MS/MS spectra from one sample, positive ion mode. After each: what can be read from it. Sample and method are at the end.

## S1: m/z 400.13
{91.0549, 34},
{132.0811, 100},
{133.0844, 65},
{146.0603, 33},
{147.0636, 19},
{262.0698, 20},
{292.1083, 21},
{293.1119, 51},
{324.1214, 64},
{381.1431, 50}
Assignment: By mass alone: 132.0811 C9H10N+. No confident formula. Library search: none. Eluted at 2034 s.

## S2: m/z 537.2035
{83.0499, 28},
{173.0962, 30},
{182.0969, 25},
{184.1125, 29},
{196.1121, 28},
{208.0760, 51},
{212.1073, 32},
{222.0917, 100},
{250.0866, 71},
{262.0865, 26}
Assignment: No confident formula. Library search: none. Eluted at 2245 s.

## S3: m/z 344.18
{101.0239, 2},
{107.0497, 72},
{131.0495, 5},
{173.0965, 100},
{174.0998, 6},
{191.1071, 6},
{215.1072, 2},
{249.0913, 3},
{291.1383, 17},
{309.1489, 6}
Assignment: By mass alone: 107.0497 C7H7O+. No confident formula. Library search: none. Eluted at 2033 s.

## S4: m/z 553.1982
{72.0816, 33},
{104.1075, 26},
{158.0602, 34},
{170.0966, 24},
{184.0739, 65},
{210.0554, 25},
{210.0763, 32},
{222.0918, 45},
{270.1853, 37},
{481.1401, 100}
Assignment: By mass alone: 170.0966 C12H12N+, 104.1075 C5H14NO+. Possible markers: 104.1075 (choline). No confident formula. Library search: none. Eluted at 2168 s.

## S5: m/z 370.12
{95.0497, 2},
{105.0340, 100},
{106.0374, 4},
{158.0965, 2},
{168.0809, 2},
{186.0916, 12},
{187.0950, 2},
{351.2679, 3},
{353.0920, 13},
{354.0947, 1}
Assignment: No confident formula. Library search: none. Eluted at 2112 s.

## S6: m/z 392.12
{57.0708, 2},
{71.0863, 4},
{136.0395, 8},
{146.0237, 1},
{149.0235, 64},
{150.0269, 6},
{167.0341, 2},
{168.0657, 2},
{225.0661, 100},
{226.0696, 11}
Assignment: No confident formula. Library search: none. Eluted at 2045 s.

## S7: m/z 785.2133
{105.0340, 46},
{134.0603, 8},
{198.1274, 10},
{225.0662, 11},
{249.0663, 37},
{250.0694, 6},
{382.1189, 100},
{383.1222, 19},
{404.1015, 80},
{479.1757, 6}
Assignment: No confident formula. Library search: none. Eluted at 2237 s.

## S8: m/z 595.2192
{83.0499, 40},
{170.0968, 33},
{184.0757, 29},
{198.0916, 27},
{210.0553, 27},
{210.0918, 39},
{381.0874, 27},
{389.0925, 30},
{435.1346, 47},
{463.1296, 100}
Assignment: By mass alone: 170.0968 C12H12N+. No confident formula. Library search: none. Eluted at 2044 s.

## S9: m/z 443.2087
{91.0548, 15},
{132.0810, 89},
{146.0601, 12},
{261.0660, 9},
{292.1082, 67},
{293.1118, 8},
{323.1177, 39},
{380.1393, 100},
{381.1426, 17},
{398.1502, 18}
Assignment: By mass alone: 146.0601 C9H8NO+, 132.0810 C9H10N+, 91.0548 C7H7+. Possible markers: 91.0548 (benzyl or tropylium). No confident formula. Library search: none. Eluted at 2031 s.

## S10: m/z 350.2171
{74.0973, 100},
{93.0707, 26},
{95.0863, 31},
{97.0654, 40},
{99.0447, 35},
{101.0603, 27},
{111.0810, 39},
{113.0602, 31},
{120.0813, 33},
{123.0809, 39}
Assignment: By mass alone: 123.0809 C8H11O+, 120.0813 C8H10N+, 113.0602 C6H9O2+, 111.0810 C7H11O+, 101.0603 C5H9O2+, 99.0447 C5H7O2+, 97.0654 C6H9O+. Possible markers: 120.0813 (phenylalanine immonium). No confident formula. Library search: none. Eluted at 2062 s.

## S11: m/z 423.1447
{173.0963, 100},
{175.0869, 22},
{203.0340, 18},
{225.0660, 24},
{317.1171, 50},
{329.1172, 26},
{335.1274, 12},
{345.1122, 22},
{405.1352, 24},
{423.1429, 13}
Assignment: No confident formula. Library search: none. Eluted at 2061 s.

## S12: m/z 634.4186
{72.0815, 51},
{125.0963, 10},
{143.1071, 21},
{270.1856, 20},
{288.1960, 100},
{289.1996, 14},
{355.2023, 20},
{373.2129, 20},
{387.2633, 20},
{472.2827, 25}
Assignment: By mass alone: 143.1071 C8H15O2+, 125.0963 C8H13O+. No confident formula. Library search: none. Eluted at 2054 s.

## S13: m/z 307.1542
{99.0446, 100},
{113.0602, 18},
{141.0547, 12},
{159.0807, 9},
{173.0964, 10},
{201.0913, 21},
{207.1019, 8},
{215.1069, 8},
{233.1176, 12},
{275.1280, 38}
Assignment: By mass alone: 141.0547 C7H9O3+, 113.0602 C6H9O2+, 99.0446 C5H7O2+. No confident formula. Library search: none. Eluted at 2109 s.

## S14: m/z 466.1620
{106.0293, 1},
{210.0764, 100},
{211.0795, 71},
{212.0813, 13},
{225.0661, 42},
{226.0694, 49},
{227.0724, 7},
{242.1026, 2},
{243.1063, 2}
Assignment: No confident formula. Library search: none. Eluted at 2127 s.

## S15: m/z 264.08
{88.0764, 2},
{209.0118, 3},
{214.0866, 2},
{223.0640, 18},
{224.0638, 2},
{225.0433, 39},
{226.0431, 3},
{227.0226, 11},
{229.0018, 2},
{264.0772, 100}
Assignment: Reads as siloxane background ion. (p = 0.95). Eluted at 2198 s.

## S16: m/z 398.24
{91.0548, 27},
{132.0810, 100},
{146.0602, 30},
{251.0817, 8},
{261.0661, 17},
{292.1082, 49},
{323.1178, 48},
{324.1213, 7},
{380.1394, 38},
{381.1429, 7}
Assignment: By mass alone: 132.0810 C9H10N+, 91.0548 C7H7+. Possible markers: 91.0548 (benzyl or tropylium). No confident formula. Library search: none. Eluted at 2031 s.

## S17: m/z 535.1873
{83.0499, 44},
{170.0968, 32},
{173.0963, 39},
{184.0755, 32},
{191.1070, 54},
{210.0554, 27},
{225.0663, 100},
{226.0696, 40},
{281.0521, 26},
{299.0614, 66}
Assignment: By mass alone: 170.0968 C12H12N+. No confident formula. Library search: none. Eluted at 2042 s.

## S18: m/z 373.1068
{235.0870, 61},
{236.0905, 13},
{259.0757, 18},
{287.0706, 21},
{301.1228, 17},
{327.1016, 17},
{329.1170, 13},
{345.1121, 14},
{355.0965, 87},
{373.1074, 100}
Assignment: No confident formula. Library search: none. Eluted at 2075 s.

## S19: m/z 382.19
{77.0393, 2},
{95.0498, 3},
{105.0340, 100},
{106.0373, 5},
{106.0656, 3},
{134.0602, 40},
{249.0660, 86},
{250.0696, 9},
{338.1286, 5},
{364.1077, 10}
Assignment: No confident formula. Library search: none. Eluted at 2162 s.

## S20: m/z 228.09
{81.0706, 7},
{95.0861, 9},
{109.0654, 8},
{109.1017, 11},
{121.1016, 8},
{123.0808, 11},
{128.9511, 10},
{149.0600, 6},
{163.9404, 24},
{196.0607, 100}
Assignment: By mass alone: 123.0808 C8H11O+, 121.1016 C9H13+, 109.1017 C8H13+, 109.0654 C7H9O+, 95.0861 C7H11+. No confident formula. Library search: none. Eluted at 2027 s.

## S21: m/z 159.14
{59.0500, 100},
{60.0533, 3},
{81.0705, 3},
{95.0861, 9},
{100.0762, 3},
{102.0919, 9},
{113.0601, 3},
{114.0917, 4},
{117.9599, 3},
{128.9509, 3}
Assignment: No confident formula. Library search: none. Eluted at 2058 s.

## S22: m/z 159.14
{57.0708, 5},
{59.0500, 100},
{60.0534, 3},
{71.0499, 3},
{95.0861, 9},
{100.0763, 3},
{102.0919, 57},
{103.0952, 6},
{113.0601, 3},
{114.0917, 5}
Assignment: No confident formula. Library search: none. Eluted at 2196 s.

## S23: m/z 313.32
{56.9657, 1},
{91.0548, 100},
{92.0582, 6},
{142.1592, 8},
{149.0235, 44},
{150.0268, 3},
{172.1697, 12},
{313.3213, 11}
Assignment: By mass alone: 172.1697 C10H22NO+, 142.1592 C9H20N+, 91.0548 C7H7+. Possible markers: 91.0548 (benzyl or tropylium). No confident formula. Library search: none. Eluted at 2115 s.

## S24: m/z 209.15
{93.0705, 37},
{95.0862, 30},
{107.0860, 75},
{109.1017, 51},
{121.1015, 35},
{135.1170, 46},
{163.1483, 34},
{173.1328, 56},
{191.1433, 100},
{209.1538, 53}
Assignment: No confident formula. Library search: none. Eluted at 2200 s.

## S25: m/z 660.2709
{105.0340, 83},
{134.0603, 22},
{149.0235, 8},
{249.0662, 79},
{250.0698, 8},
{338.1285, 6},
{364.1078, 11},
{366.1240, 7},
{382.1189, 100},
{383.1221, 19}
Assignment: No confident formula. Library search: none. Eluted at 2105 s.

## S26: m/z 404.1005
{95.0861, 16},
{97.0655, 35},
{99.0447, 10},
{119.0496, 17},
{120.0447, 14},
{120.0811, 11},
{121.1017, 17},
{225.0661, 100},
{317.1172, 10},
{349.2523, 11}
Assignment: By mass alone: 121.1017 C9H13+, 120.0811 C8H10N+, 99.0447 C5H7O2+, 97.0655 C6H9O+, 95.0861 C7H11+. No confident formula. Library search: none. Eluted at 2240 s.

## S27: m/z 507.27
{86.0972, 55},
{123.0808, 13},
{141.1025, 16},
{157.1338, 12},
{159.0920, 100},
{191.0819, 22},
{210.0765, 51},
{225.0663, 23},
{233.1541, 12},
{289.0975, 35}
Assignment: By mass alone: 159.0920 C10H11N2+, 157.1338 C8H17N2O+, 141.1025 C7H13N2O+, 123.0808 C8H11O+. Possible markers: 159.0920 (tryptophan immonium). No confident formula. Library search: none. Eluted at 2179 s.

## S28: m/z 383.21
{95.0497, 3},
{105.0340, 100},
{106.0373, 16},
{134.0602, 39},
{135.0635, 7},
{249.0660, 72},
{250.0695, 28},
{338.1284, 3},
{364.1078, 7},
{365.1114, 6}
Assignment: No confident formula. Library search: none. Eluted at 2220 s.

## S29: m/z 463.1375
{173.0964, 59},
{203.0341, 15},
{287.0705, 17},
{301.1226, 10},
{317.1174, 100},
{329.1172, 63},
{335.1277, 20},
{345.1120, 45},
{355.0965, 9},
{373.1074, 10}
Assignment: Reads as metal adduct ion. (p = 0.52). Eluted at 2071 s.

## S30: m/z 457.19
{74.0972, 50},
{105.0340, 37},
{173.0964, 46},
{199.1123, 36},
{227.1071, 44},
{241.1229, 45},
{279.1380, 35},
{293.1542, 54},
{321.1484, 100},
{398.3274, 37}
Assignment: No confident formula. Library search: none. Eluted at 2243 s.

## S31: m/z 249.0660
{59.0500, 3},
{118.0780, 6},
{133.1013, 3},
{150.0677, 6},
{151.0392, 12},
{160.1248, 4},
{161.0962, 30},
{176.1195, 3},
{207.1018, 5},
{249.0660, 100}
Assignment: By mass alone: 161.0962 C11H13O+, 133.1013 C10H13+. No confident formula. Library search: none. Eluted at 2073 s.

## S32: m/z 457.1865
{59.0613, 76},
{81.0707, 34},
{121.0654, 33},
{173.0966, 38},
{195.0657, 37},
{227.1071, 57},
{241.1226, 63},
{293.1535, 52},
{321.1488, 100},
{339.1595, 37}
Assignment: By mass alone: 121.0654 C8H9O+. No confident formula. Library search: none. Eluted at 2033 s.

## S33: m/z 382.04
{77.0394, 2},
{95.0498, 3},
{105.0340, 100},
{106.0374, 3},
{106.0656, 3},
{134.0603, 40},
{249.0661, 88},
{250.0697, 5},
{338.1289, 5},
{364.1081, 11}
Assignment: No confident formula. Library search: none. Eluted at 2179 s.

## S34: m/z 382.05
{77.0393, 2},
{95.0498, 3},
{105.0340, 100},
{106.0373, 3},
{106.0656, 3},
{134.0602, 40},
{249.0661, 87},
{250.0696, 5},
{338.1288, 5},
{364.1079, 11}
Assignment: No confident formula. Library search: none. Eluted at 2238 s.

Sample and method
Sample origin: Aspergillus terreus
Instrument: Q Exactive
Title: FAC-MS A terreus
Accession: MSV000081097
